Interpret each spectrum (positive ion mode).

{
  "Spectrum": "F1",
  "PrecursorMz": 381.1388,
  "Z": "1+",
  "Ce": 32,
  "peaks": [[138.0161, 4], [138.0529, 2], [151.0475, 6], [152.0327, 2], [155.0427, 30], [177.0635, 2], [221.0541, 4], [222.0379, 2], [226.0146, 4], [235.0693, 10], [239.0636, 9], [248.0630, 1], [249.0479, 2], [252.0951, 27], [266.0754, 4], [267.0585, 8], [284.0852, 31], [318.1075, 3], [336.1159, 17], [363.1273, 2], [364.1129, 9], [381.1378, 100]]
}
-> Best ion formula, uncertain: C14H22N4NaO7+. RT 1.9 min.
Structure candidates for C14H22N4O7 [M+Na]+, most likely first: Glu-Asn-Pro, NC(=O)CC(NC(=O)C(N)CCC(=O)O)C(=O)N1CCCC1C(=O)O (8%); Asn-Glu-Pro, NC(=O)CC(N)C(=O)NC(CCC(=O)O)C(=O)N1CCCC1C(=O)O (4%); none of these (88%)
Peaks: 381.1378 precursor; 364.1129 C14H19N3NaO7+ loss of NH3; 363.1273 C14H20N4NaO6+ loss of H2O; 336.1159 C13H19N3NaO6+ loss of CH3NO; 318.1075 C13H17N3NaO5+ loss of CH5NO2; 284.0852 C9H15N3NaO6+ loss of C5H7NO; 267.0585 C9H12N2NaO6+ loss of C5H10N2O; 266.0754 C9H13N3NaO5+ loss of C5H9NO2; 252.0951 C9H15N3NaO4+ loss of C5H7NO3; 249.0479 C9H10N2NaO5+ loss of C5H12N2O2; 239.0636 C8H12N2NaO5+ loss of C6H10N2O2; 235.0693 C9H12N2NaO4+ loss of C5H10N2O3; 222.0379 C8H9NNaO5+ loss of C6H13N3O2; 221.0541 C8H10N2NaO4+ loss of C6H12N2O3; 177.0635 C7H10N2NaO2+; 155.0427 C4H8N2NaO3+; 152.0327 C5H7NNaO3+; 151.0475 C5H8N2NaO2+; 138.0529 C5H9NNaO2+; 138.0161 C4H5NNaO3+

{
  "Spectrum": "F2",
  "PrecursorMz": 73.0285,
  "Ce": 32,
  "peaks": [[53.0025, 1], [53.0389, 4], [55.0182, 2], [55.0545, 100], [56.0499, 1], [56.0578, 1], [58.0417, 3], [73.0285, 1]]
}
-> C3H5O2+; most likely C3H4O2 as [M+H]+. No structure assigned. Some main peaks are unassigned, so the spectrum may be mixed. The spectrum may be mixed. RT 1.9 min.

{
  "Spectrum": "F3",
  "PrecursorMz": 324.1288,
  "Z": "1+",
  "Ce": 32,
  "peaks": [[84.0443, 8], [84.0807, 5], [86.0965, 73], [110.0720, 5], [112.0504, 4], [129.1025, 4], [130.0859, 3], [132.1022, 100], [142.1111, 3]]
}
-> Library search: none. No confident formula. Fragments with one fitting formula: 132.1022 C6H14NO2+, 86.0965 C5H12N+, 84.0807 C5H10N+, 84.0443 C4H6NO+. Often a marker: 86.0965 (leucine or isoleucine immonium); isomers are possible. RT 2.0 min.

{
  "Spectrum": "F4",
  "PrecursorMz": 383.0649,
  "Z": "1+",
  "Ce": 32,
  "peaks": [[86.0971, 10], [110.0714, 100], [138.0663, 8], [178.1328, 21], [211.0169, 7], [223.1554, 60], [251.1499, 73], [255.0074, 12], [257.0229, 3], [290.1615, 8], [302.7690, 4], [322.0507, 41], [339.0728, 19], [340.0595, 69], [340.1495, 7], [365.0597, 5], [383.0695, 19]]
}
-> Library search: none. No confident formula. Losses from the precursor: HNCO to 340.0595. Fragments with one fitting formula: 138.0663 C6H8N3O+, 110.0714 C5H8N3+, 86.0971 C5H12N+. Often a marker: 110.0714 (histidine immonium); isomers are possible. RT 2.1 min.

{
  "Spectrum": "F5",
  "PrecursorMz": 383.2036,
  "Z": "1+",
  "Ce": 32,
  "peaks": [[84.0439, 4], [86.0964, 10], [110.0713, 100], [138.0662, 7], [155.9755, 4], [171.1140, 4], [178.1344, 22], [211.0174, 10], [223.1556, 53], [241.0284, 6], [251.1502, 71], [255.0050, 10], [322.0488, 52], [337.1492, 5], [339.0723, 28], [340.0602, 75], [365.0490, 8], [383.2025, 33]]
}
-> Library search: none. No confident formula. Fragments with one fitting formula: 138.0662 C6H8N3O+, 110.0713 C5H8N3+, 86.0964 C5H12N+. Often a marker: 110.0713 (histidine immonium); isomers are possible. RT 2.1 min.

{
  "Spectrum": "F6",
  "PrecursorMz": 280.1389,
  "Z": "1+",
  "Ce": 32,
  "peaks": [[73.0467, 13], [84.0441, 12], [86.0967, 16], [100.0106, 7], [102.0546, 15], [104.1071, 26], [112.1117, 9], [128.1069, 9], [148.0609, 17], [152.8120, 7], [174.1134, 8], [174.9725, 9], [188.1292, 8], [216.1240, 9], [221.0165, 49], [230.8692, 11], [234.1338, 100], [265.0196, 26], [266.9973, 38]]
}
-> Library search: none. No confident formula. Losses from the precursor: CH2O2 to 234.1338. Fragments with one fitting formula: 148.0609 C5H10NO4+, 128.1069 C7H14NO+, 112.1117 C7H14N+, 104.1071 C5H14NO+, 102.0546 C4H8NO2+, 86.0967 C5H12N+, 84.0441 C4H6NO+. Often a marker: 104.1071 (choline), 86.0967 (leucine or isoleucine immonium); isomers are possible. The spectrum may be mixed. RT 2.1 min.

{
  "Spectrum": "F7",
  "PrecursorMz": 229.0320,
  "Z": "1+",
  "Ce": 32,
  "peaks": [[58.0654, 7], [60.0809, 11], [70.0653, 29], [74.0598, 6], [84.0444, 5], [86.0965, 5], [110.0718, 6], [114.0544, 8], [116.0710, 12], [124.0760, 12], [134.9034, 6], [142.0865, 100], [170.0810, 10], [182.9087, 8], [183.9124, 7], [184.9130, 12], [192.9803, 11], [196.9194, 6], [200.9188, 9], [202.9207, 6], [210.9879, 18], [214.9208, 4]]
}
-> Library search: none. No confident formula. The spectrum may be mixed. RT 2.2 min.

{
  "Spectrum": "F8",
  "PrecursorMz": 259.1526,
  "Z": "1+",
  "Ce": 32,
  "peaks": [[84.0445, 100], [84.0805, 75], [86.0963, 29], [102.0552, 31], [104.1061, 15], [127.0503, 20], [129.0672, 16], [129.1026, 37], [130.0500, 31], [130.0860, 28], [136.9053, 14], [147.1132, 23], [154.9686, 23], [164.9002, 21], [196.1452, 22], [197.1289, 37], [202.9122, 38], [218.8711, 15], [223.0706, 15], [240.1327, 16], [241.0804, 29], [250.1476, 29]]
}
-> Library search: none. No confident formula. Fragments with one fitting formula: 129.1026 C6H13N2O+, 86.0963 C5H12N+, 84.0805 C5H10N+, 84.0445 C4H6NO+. Often a marker: 86.0963 (leucine or isoleucine immonium), 84.0805 (lysine or pipecolate immonium), 84.0445 (glutamate or glutamine fragment); isomers are possible. RT 2.2 min.

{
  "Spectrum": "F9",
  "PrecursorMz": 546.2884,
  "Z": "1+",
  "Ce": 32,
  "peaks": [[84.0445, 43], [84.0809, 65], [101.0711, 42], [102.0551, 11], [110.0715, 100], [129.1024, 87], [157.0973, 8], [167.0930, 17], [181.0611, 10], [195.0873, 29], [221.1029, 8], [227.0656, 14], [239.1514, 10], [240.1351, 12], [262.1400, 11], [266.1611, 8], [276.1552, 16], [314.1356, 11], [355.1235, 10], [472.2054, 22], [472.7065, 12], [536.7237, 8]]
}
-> C22H40N7O9+; most likely C22H39N7O9 as [M+H]+. No structure assigned. A better scan would help confirm this. The spectrum may be mixed. RT 2.3 min.
Structure candidates for C22H39N7O9 [M+H]+, most likely first: CC(C)C(NC(=O)CN)C(=O)NC(CCC(N)=O)C(=O)NC(CCCCN)C(=O)NC(CC(=O)O)C(=O)O (in silico) (11%); none of these (89%)
Peaks: 472.2054 C19H30N5O9+ loss of C3H10N2; 355.1235 C12H17N7O6+•; 314.1356 C13H20N3O6+; 276.1552 C11H22N3O5+; 266.1611 C12H20N5O2+; 262.1400 C10H20N3O5+; 240.1351 C11H18N3O3+; 227.0656 C9H11N2O5+; 181.0611 C8H9N2O3+; 167.0930 C7H11N4O+; 157.0973 C7H13N2O2+; 129.1024 C6H13N2O+; 110.0715 C5H8N3+; 102.0551 C4H8NO2+; 101.0711 C4H9N2O+; 84.0809 C5H10N+; 84.0445 C4H6NO+

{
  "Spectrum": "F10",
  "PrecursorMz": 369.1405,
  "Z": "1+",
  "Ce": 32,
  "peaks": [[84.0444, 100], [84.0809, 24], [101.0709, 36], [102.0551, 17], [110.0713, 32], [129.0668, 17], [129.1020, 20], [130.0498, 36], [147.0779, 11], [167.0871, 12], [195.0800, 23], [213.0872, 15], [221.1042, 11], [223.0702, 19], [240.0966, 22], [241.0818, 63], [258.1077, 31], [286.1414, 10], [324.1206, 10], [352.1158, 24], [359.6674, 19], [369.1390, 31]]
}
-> Best ion formula, uncertain: C15H21N4O7+. RT 2.3 min.
Peaks: 369.1390 precursor; 241.0818 C10H13N2O5+ loss of C5H8N2O2; 221.1042 C10H13N4O2+ loss of C5H8O5; 213.0872 C9H13N2O4+ loss of C6H8N2O3; 130.0498 C5H8NO3+; 129.1020 C6H13N2O+; 129.0668 C5H9N2O2+; 110.0713 C5H8N3+; 102.0551 C4H8NO2+; 101.0709 C4H9N2O+; 84.0809 C5H10N+; 84.0444 C4H6NO+

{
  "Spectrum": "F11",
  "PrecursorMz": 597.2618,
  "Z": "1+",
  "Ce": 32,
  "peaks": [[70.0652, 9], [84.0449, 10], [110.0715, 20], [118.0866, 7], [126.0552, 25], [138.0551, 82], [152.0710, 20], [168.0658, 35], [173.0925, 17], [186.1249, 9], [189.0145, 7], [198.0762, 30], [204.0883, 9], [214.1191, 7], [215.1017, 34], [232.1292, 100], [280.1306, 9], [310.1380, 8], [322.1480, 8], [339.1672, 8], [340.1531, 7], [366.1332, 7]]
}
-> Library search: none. No confident formula. Fragments with one fitting formula: 173.0925 C7H13N2O3+, 168.0658 C8H10NO3+, 152.0710 C8H10NO2+, 138.0551 C7H8NO2+, 126.0552 C6H8NO2+, 118.0866 C5H12NO2+, 110.0715 C5H8N3+, 84.0449 C4H6NO+, 70.0652 C4H8N+. Often a marker: 110.0715 (histidine immonium); isomers are possible. RT 2.3 min.

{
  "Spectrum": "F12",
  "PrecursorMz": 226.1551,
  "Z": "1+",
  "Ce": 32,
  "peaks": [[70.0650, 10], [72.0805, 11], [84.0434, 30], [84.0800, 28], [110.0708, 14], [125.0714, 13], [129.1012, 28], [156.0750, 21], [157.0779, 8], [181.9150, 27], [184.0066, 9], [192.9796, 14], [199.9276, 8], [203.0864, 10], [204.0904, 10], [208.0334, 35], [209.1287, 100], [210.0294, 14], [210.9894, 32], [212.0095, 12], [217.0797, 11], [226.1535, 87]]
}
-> Best ion formula, uncertain: C11H20N3O2+. The spectrum may be mixed. RT 2.5 min.

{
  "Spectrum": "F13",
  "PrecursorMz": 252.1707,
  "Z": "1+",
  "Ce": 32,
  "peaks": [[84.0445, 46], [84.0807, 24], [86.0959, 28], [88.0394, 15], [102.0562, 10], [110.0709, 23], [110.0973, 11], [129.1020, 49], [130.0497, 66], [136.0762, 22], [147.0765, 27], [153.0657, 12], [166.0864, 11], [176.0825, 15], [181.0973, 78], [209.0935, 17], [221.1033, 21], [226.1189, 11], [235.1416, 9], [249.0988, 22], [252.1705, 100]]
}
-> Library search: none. No confident formula. Fragments with one fitting formula: 153.0657 C7H9N2O2+, 136.0762 C8H10NO+, 129.1020 C6H13N2O+, 110.0709 C5H8N3+, 88.0394 C3H6NO2+, 86.0959 C5H12N+, 84.0807 C5H10N+, 84.0445 C4H6NO+. Often a marker: 136.0762 (tyrosine immonium), 110.0709 (histidine immonium), 86.0959 (leucine or isoleucine immonium); isomers are possible. The spectrum may be mixed. RT 2.6 min.

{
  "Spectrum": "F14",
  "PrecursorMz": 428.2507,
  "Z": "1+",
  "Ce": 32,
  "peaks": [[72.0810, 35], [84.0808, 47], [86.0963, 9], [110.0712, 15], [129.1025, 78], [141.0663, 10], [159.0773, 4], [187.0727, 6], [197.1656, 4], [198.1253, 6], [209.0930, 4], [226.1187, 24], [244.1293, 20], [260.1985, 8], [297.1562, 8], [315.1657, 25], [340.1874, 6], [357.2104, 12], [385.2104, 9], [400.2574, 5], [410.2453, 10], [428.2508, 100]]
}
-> Best ion formula, uncertain: C19H34N5O6+. RT 2.6 min.
Peaks: 428.2508 precursor; 340.1874 C16H26N3O5+ loss of C3H8N2O; 315.1657 C13H23N4O5+ loss of C6H11NO; 297.1562 C13H21N4O4+ loss of C6H13NO2; 244.1293 C10H18N3O4+ loss of C9H16N2O2; 226.1187 C10H16N3O3+; 209.0930 C10H13N2O3+; 197.1656 C11H21N2O+; 159.0773 C6H11N2O3+; 141.0663 C6H9N2O2+; 129.1025 C6H13N2O+; 110.0712 C5H8N3+; 86.0963 C5H12N+; 84.0808 C5H10N+; 72.0810 C4H10N+

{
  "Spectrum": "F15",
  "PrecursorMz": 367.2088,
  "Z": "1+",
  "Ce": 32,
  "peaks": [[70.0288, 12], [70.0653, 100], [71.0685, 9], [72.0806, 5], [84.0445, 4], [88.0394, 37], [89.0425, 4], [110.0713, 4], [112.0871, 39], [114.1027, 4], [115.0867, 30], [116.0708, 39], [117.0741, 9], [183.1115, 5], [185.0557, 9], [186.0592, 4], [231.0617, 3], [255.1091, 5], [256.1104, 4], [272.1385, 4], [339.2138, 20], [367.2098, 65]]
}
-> Best ion formula, uncertain: C16H27N6O4+. The spectrum may be mixed. RT 2.6 min.
Peaks: 367.2098 precursor; 339.2138 C15H27N6O3+ loss of CO; 255.1091 C10H15N4O4+ loss of C6H12N2; 185.0557 C7H9N2O4+ loss of C9H18N4; 116.0708 C5H10NO2+; 115.0867 C5H11N2O+; 112.0871 C5H10N3+; 88.0394 C3H6NO2+; 72.0806 C4H10N+; 70.0653 C4H8N+; 70.0288 C3H4NO+

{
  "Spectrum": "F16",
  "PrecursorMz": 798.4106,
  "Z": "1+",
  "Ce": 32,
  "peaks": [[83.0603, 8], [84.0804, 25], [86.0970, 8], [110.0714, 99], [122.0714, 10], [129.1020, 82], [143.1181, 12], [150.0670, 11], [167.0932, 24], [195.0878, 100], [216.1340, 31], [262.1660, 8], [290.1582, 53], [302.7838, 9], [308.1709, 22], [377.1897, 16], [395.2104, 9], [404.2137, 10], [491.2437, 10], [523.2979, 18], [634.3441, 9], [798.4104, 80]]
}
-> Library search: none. No confident formula. Fragments with one fitting formula: 167.0932 C7H11N4O+, 143.1181 C7H15N2O+, 129.1020 C6H13N2O+, 122.0714 C6H8N3+, 110.0714 C5H8N3+, 86.0970 C5H12N+, 84.0804 C5H10N+, 83.0603 C4H7N2+. Often a marker: 110.0714 (histidine immonium), 84.0804 (lysine or pipecolate immonium); isomers are possible. RT 2.7 min.

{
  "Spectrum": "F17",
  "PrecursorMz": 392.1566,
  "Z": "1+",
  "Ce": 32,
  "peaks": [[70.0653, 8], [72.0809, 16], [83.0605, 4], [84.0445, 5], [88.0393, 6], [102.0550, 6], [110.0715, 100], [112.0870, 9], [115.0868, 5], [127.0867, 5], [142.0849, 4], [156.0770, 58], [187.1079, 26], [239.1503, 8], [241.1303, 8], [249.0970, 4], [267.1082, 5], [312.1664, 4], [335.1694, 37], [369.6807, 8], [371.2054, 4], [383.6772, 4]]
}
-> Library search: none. No confident formula. Fragments with one fitting formula: 156.0770 C6H10N3O2+, 112.0870 C5H10N3+, 110.0715 C5H8N3+, 102.0550 C4H8NO2+, 88.0393 C3H6NO2+, 84.0445 C4H6NO+, 72.0809 C4H10N+, 70.0653 C4H8N+. Often a marker: 110.0715 (histidine immonium); isomers are possible. The spectrum may be mixed. RT 2.7 min.

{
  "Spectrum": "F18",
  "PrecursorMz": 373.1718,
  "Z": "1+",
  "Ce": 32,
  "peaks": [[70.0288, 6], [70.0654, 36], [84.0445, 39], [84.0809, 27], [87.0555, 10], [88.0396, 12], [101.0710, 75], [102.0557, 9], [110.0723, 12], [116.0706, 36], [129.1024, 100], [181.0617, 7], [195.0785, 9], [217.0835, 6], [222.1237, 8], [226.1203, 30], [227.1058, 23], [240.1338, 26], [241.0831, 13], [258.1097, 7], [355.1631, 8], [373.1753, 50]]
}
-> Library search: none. Formula candidates: C15H25N4O7+, score 0.44. Fragments with one fitting formula: 129.1024 C6H13N2O+, 116.0706 C5H10NO2+, 101.0710 C4H9N2O+, 88.0396 C3H6NO2+, 87.0555 C3H7N2O+, 84.0809 C5H10N+, 84.0445 C4H6NO+, 70.0654 C4H8N+, 70.0288 C3H4NO+. Often a marker: 84.0809 (lysine or pipecolate immonium), 84.0445 (glutamate or glutamine fragment), 70.0654 (proline immonium); isomers are possible. The spectrum may be mixed. RT 2.7 min.

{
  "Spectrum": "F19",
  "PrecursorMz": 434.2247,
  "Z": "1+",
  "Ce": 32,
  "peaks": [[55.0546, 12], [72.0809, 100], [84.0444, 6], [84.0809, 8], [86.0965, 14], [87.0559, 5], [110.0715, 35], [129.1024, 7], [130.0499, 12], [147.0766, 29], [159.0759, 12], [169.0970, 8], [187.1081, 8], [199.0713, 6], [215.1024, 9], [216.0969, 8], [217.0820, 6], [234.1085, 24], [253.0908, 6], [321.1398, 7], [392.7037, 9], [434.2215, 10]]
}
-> C17H32N5O8+; most likely C17H31N5O8 as [M+H]+. No structure assigned. Class: Polypeptides. A better scan would help confirm this. RT 2.7 min.
Structure candidates for C17H31N5O8 [M+H]+, most likely first: CCC(C)C(NC(=O)C(N)CO)C(=O)NC(CO)C(=O)NC(CCC(N)=O)C(=O)O (in silico) (7%); CC(C)CC(NC(=O)C(N)CO)C(=O)NC(CO)C(=O)NC(CCC(N)=O)C(=O)O (in silico) (6%); none of these (87%)
Peaks: 434.2215 precursor; 321.1398 C11H21N4O7+ loss of C6H11NO; 234.1085 C8H16N3O5+; 217.0820 C8H13N2O5+; 215.1024 C9H15N2O4+; 199.0713 C8H11N2O4+; 187.1081 C8H15N2O3+; 169.0970 C8H13N2O2+; 159.0759 C6H11N2O3+; 147.0766 C5H11N2O3+; 130.0499 C5H8NO3+; 129.1024 C6H13N2O+; 110.0715 C5H8N3+; 87.0559 C3H7N2O+; 86.0965 C5H12N+; 84.0809 C5H10N+; 84.0444 C4H6NO+; 72.0809 C4H10N+; 55.0546 C4H7+

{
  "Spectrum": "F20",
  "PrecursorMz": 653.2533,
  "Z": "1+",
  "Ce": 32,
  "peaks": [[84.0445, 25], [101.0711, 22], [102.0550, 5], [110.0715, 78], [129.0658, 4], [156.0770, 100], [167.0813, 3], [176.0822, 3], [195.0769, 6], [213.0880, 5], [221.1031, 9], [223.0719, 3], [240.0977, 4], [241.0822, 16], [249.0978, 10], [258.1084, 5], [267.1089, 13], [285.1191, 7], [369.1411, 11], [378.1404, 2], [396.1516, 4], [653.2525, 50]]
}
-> Best ion formula, uncertain: C26H37N8O12+. RT 2.8 min.
Peaks: 653.2525 precursor; 267.1089 C11H15N4O4+; 258.1084 C10H16N3O5+; 241.0822 C10H13N2O5+; 240.0977 C10H14N3O4+; 195.0769 C9H11N2O3+; 156.0770 C6H10N3O2+; 110.0715 C5H8N3+; 102.0550 C4H8NO2+; 101.0711 C4H9N2O+; 84.0445 C4H6NO+

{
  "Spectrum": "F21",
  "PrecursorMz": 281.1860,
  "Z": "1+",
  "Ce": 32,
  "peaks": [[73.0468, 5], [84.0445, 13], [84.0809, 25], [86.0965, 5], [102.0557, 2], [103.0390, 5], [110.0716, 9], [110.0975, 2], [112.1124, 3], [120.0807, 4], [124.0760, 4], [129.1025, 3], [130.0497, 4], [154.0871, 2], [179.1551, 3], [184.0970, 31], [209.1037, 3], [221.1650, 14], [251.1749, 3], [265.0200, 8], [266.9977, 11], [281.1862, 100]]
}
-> Best ion formula, uncertain: C15H25N2O3+. The spectrum may be mixed. RT 2.9 min.
Peaks: 281.1862 precursor; 251.1749 C14H23N2O2+ loss of CH2O; 221.1650 C13H21N2O+ loss of C2H4O2; 184.0970 C9H14NO3+ loss of C6H11N; 179.1551 C11H19N2+ loss of C4H6O3; 154.0871 C8H12NO2+ loss of C7H13NO; 130.0497 C5H8NO3+ loss of C10H17N; 129.1025 C6H13N2O+ loss of C9H12O2; 124.0760 C7H10NO+ loss of C8H15NO2; 120.0807 C8H10N+ loss of C7H15NO3; 112.1124 C7H14N+ loss of C8H11NO3; 110.0975 C7H12N+ loss of C8H13NO3; 103.0390 C4H7O3+ loss of C11H18N2; 102.0557 C4H8NO2+ loss of C11H17NO; 86.0965 C5H12N+ loss of C10H13NO3; 84.0809 C5H10N+ loss of C10H15NO3; 84.0445 C4H6NO+ loss of C11H19NO2

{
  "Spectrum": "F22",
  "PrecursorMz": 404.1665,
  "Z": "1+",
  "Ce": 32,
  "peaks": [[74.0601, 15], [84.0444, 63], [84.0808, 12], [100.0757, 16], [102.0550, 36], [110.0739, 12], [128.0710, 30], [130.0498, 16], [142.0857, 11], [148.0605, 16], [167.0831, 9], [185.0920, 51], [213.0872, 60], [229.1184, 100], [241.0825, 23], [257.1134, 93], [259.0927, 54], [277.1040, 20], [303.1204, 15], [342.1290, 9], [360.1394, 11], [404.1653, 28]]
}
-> C16H26N3O9+; most likely C16H25N3O9 as [M+H]+. No structure assigned. RT 2.9 min.
Peaks: 404.1653 precursor; 360.1394 C14H22N3O8+ loss of C2H4O; 342.1290 C14H20N3O7+ loss of C2H6O2; 277.1040 C10H17N2O7+ loss of C6H9NO2; 259.0927 C10H15N2O6+ loss of C6H11NO3; 257.1134 C11H17N2O5+ loss of C5H9NO4; 241.0825 C10H13N2O5+ loss of C6H13NO4; 229.1184 C10H17N2O4+ loss of C6H9NO5; 213.0872 C9H13N2O4+ loss of C7H13NO5; 185.0920 C8H13N2O3+; 148.0605 C5H10NO4+; 142.0857 C7H12NO2+; 130.0498 C5H8NO3+; 128.0710 C6H10NO2+; 102.0550 C4H8NO2+; 100.0757 C5H10NO+; 84.0808 C5H10N+; 84.0444 C4H6NO+; 74.0601 C3H8NO+

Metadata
Species: Homo sapiens
Acquired on: Thermo Q Exactive HF-X Orbitrap
Clinical group: low semen quality
Birth outcome: Live birth
Material: seminal plasma
Sample: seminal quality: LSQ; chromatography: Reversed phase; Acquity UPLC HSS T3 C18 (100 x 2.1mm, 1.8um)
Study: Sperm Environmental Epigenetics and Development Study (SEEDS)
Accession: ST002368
